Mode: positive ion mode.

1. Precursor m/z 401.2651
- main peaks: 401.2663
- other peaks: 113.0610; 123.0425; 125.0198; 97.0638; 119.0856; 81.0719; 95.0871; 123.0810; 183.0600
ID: Tentative composition C23H38NaO4+. This ion alone may not settle the call. tR 7.9 min.

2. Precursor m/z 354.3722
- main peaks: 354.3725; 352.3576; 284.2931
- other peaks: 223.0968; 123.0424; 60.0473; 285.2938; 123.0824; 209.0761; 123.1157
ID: Tentative composition C23H48NO+. A better scan would help confirm this. tR 9.8 min.

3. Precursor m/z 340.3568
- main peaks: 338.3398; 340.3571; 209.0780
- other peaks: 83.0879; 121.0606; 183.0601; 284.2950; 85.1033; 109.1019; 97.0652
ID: Likely formula C22H45NO ([M+H]+, ion C22H46NO+). tR 10.0 min.

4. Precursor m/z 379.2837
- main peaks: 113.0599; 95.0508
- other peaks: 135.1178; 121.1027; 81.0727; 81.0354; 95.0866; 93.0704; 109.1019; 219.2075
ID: Low-mass fragments fit 113.0599 C6H9O2+, 93.0704 C7H9+. Formula: undetermined. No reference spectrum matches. tR 7.9 min.

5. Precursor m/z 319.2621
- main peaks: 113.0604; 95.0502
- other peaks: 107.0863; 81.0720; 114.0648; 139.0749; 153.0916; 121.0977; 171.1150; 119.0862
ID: Low-mass fragments fit 153.0916 C9H13O2+, 119.0862 C9H11+, 113.0604 C6H9O2+. Formula: undetermined. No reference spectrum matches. tR 7.2 min.

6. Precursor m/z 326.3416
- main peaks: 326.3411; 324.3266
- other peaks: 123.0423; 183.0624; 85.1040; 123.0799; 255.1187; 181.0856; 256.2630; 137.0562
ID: Tentative composition C21H44NO+. A better scan would help confirm this. tR 9.5 min.

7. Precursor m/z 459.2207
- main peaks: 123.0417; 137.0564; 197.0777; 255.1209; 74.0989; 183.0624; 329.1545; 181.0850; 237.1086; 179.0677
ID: Formula: undetermined. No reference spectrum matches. tR 12.1 min.

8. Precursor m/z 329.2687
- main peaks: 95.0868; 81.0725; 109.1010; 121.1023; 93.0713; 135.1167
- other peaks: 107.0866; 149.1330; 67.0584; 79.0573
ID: Tentative composition C19H37O4+. This ion alone may not settle the call. tR 7.1 min.

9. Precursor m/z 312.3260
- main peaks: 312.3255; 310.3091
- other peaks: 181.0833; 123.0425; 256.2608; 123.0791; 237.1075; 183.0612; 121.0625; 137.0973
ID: Tentative composition C20H42NO+. A better scan would help confirm this. tR 9.5 min.

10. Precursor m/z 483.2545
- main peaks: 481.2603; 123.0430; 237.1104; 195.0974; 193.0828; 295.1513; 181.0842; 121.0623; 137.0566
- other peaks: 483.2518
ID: Formula: undetermined. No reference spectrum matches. tR 10.8 min.

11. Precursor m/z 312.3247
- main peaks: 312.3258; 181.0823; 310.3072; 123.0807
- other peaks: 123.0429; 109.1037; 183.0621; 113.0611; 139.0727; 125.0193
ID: Tentative composition C20H42NO+. A better scan would help confirm this. tR 10.6 min.

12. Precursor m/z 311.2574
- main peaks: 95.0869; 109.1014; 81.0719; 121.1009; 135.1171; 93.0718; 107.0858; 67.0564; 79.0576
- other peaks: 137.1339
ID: The ion is C19H35O3+. A better scan would help confirm this. tR 7.0 min.

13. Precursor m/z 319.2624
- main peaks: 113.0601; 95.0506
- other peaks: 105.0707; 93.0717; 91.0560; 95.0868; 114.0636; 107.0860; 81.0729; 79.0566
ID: Low-mass fragments fit 113.0601 C6H9O2+, 107.0860 C8H11+. Formula: undetermined. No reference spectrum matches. tR 7.2 min.

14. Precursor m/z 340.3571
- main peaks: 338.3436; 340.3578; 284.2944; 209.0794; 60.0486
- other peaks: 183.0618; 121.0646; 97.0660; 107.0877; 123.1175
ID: The ion is C22H46NO+. A better scan would help confirm this. tR 9.5 min.

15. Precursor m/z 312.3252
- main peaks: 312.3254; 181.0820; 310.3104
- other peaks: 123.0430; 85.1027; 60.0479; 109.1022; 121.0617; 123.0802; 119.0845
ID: Tentative composition C20H42NO+. A better scan would help confirm this. tR 10.1 min.

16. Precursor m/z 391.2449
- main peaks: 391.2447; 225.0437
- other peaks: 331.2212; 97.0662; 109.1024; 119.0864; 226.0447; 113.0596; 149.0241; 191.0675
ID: Tentative composition C21H36NaO5+. tR 7.0 min.

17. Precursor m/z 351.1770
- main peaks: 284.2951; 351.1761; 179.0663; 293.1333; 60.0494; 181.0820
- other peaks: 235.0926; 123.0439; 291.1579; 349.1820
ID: Tentative composition C17H28NaO6+. A better scan would help confirm this. tR 9.6 min.

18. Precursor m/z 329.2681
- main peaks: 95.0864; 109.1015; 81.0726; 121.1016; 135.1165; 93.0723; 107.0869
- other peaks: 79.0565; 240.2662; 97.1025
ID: Tentative composition C19H37O4+. This ion alone may not settle the call. tR 7.0 min.

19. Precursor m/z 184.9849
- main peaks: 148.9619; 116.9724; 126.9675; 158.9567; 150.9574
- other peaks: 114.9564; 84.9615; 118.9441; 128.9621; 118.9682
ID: Reads as inorganic or metal-containing ion. tR 12.2 min.

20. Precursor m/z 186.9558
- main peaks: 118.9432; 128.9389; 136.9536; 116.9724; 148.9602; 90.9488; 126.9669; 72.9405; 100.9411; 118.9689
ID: Reads as inorganic or metal-containing ion. tR 12.5 min.

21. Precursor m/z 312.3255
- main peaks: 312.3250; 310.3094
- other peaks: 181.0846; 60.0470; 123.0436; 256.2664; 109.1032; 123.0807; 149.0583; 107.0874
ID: Tentative composition C20H42NO+. A better scan would help confirm this. tR 9.0 min.

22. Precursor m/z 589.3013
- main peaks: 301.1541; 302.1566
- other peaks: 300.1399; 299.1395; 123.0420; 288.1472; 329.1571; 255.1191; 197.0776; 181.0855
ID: Likely formula C33H40N4O6 ([M+H]+, ion C33H41N4O6+). A better scan would help confirm this. tR 9.1 min.
Possible structures for C33H40N4O6 [M+H]+ (probability): CCC1=C(C)C(=Cc2[nH]c(Cc3[nH]c(C=C4NC(=O)C(CC)=C4C)c(C)c3CCC(=O)O)c(CCC(=O)O)c2C)NC1=O: 0.18; CCC1=C(C)C(=Cc2[nH]c(Cc3[nH]c(C=C4NC(=O)C(C)=C4CC)c(C)c3CCC(=O)O)c(CCC(=O)O)c2C)NC1=O: 0.14; CCC1=C(C)C(=O)N=C1Cc1[nH]c(Cc2[nH]c(CC3=NC(=O)C(C)=C3CC)c(C)c2CCC(=O)O)c(CCC(=O)O)c1C: 0.05; CCC1=C(C)C(=O)NC1=Cc1[nH]c(Cc2[nH]c(CC3=NC(=O)C(C)=C3CC)c(CCC(=O)O)c2C)c(C)c1CCC(=O)O: 0.03; something else: 0.60
Annotated peaks: 123.0420 C5H5N3O+•; 181.0855 C10H13O3+; 197.0776 C5H13N2O6+; 288.1472 C16H20N2O3+•; 299.1395 C17H19N2O3+; 301.1541 C17H21N2O3+

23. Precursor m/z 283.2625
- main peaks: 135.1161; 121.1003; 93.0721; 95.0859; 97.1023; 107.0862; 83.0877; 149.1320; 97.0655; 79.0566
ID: Likely formula C18H34O2 ([M+H]+, ion C18H35O2+). Class: Fatty Acyls. tR 7.2 min.
Annotated peaks: 95.0859 C7H11+; 97.0655 C6H9O+; 107.0862 C8H11+; 121.1003 C9H13+; 135.1161 C10H15+; 149.1320 C11H17+

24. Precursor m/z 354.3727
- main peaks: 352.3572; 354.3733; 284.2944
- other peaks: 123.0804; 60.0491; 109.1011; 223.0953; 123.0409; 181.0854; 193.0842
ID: Tentative composition C23H48NO+. tR 9.8 min.

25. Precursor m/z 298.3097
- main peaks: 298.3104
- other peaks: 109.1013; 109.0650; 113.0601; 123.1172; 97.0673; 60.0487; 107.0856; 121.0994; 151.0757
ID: Tentative composition C19H40NO+. tR 10.2 min.

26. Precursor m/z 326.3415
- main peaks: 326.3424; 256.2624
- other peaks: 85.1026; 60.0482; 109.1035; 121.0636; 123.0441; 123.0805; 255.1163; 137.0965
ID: Tentative composition C21H44NO+. tR 8.9 min.

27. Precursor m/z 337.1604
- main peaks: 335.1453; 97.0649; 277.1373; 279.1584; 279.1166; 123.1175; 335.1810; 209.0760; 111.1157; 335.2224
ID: Low-mass fragments fit 123.1175 C9H15+, 97.0649 C6H9O+. Formula: undetermined. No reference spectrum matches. tR 10.0 min.

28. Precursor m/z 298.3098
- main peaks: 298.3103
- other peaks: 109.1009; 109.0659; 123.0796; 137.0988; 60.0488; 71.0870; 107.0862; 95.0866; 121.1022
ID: Tentative composition C19H40NO+. tR 9.2 min.

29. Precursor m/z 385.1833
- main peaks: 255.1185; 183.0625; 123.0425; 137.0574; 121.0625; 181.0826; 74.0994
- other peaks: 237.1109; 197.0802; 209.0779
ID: Tentative composition C17H30NaO8+. tR 11.2 min.
Annotated peaks: 121.0625 C6H10NaO+; 137.0574 C6H10NaO2+; 181.0826 C8H14NaO3+; 183.0625 C7H12NaO4+; 197.0802 C10H13O4+; 209.0779 C9H14NaO4+; 255.1185 C11H20NaO5+

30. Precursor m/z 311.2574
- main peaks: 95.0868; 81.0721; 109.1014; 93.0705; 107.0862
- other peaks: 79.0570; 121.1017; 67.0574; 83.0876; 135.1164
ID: Tentative composition C19H35O3+. The call may need more than this one scan. tR 7.0 min.

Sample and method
Organism or sample type: Homo sapiens
Instrument: maXis
Preparation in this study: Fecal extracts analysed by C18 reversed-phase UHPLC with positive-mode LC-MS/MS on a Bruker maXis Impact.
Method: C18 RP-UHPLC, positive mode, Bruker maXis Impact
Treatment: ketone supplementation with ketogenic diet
Time: post supplementation
Material: feces
Study: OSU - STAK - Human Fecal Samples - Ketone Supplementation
Tags: fecal, ketone, human
Accession: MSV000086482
